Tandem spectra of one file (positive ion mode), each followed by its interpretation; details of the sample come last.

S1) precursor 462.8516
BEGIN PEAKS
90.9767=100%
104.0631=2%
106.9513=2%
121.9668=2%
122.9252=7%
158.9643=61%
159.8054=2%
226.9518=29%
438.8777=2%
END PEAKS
Likely salt cluster ion: C4H8O10Cl2Na6K+. (p = 0.87). RT = 7.7 min

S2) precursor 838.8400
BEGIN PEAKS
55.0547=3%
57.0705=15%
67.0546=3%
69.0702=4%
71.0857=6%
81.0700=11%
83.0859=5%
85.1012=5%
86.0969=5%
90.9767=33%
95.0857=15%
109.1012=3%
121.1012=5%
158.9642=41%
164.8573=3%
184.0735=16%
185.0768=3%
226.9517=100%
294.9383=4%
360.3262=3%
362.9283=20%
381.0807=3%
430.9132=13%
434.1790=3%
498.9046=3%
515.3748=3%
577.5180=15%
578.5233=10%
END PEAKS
Likely salt cluster ion: C12O12F18Na7+. (p = 0.82). RT = 7.7 min

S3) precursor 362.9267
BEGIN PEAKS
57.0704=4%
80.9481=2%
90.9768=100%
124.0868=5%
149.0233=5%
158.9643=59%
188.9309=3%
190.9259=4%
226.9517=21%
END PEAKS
Likely salt cluster ion: C5H5O10Na6+. (p = 0.94). RT = 7.7 min

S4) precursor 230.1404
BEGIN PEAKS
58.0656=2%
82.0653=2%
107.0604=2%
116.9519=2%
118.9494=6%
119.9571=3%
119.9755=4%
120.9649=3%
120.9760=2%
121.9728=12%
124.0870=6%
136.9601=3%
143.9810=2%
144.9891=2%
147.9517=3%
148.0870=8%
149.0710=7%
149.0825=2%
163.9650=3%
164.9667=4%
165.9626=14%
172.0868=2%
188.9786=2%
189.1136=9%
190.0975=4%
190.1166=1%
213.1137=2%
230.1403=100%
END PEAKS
Composition C12H16N5+; not identified further. This scan alone may not settle the call. RT = 7.7 min

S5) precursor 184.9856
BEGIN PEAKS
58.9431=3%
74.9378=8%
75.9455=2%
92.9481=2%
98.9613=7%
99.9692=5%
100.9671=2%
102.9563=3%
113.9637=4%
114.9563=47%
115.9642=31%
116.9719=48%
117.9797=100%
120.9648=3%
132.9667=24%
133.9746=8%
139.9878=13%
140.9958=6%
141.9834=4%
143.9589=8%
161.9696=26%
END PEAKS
Likely inorganic or metal-containing ion. (p = 0.80). RT = 7.7 min

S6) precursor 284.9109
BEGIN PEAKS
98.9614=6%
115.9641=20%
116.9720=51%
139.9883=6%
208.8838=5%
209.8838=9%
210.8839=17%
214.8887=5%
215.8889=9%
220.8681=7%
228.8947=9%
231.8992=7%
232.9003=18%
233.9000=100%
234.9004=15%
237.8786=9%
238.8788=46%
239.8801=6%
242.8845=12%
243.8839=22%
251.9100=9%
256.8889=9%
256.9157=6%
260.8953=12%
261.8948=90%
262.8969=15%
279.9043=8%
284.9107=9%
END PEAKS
Likely inorganic or metal-containing ion. (p = 0.80). RT = 7.7 min

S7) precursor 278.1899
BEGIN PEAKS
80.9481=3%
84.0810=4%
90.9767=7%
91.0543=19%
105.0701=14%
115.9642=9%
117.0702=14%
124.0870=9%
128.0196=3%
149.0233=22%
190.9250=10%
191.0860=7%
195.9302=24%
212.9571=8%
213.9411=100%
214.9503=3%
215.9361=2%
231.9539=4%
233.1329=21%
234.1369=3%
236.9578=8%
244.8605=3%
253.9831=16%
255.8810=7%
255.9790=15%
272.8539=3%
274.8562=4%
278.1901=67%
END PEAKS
Composition C20H24N+; not identified further. Some main peaks are unassigned, so the spectrum may be mixed. RT = 7.7 min

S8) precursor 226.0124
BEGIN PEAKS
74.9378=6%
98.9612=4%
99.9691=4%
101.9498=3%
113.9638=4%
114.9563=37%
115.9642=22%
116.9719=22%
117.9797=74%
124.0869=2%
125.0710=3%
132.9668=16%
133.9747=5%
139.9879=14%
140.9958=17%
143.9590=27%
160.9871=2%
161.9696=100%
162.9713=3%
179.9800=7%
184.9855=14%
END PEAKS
Likely inorganic or metal-containing ion. (p = 0.80). RT = 7.7 min

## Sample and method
Species: Homo sapiens
Instrument: Q Exactive
Sample: method: C18 reverse phase, positive ESI, Q Exactive; extract: ethanol-water (9:1); run type: standard
Repository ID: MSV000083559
